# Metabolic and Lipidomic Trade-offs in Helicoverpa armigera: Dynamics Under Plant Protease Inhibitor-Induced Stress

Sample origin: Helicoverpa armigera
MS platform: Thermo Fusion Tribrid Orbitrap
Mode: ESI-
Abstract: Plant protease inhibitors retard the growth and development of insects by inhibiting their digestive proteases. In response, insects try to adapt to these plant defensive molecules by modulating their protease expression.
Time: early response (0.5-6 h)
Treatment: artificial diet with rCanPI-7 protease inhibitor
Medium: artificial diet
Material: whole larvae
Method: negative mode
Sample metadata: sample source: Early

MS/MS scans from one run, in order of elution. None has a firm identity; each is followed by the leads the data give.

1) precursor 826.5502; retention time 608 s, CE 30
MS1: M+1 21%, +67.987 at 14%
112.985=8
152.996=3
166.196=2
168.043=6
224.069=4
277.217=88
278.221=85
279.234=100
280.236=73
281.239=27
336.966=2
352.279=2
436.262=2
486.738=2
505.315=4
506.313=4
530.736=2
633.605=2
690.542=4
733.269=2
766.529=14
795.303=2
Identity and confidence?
Composition C45H79NO10P-; not identified further. What was isolated is the M+2 isotope of that ion.

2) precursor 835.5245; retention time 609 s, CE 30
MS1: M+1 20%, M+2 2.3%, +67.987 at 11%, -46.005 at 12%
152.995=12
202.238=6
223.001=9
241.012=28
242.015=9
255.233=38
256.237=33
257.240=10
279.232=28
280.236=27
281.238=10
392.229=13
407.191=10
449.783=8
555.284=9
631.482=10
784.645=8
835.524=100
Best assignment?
Composition C43H78O13P-; not identified further. What was isolated is the M+2 isotope of that ion.

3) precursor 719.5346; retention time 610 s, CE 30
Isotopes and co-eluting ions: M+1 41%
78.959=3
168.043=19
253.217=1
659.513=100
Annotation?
Probably SM 32:1;O2, C37H75N2O6P, as [M+HCOO]-.
Peaks:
  168.043: C4H11NO4P-
  659.513: C36H72N2O6P- (loss of C2H4O2)

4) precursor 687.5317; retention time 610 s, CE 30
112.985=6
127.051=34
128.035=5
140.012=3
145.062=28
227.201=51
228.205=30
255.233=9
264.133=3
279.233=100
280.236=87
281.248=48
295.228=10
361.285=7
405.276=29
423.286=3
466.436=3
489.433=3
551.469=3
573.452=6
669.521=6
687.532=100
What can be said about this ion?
Best ion formula, uncertain: C41H71N2O6-. The spectrum may be mixed.
Peaks:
  127.051: C5H7N2O2-
  128.035: C5H6NO3-
  145.062: C5H9N2O3-
  227.201: C14H27O2-
  255.233: C16H31O2-
  279.233: C18H31O2-
  281.248: C18H33O2-
  295.228: C18H31O3-
  361.285: C22H37N2O2-
  405.276: C23H37N2O4-
  573.452: C36H61O5-
  669.521: C41H69N2O5- (loss of H2O)
  687.532: precursor

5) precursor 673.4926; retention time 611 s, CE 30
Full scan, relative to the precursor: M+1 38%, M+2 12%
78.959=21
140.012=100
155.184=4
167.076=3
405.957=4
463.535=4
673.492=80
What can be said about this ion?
Probably PE-Cer 34:2;O3, C36H71N2O7P, as [M-H]-.
Peaks:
  78.959: O3P-
  140.012: C2H7NO4P-
  673.492: precursor

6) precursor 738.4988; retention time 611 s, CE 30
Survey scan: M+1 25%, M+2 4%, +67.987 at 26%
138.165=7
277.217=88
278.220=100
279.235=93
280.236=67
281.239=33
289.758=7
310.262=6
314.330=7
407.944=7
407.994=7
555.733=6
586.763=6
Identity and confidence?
Composition C41H71NO8P-; not identified further. What was isolated is the M+2 isotope of that ion.

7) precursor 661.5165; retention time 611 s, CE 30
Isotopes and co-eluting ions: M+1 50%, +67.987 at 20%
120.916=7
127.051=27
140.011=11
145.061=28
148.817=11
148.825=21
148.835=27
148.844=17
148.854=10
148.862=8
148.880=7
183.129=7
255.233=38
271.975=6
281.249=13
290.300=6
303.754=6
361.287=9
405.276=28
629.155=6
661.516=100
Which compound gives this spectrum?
Best ion formula, uncertain: C39H69N2O6-. A better scan would help confirm this.
Peaks:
  127.051: C5H7N2O2-
  140.011: C6H4O4-•
  145.061: C5H9N2O3-
  255.233: C16H31O2-
  281.249: C18H33O2-
  361.287: C22H37N2O2-
  405.276: C23H37N2O4-
  661.516: precursor

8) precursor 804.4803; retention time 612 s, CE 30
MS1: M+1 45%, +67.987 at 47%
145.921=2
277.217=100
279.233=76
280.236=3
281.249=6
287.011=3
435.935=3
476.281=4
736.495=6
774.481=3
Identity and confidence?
Probably PE 36:5, C41H72NO8P, as [M-H+HCOONa]-. This ion alone may not settle the call.
Peaks:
  277.217: C18H29O2-
  279.233: C18H31O2-
  281.249: C18H33O2-
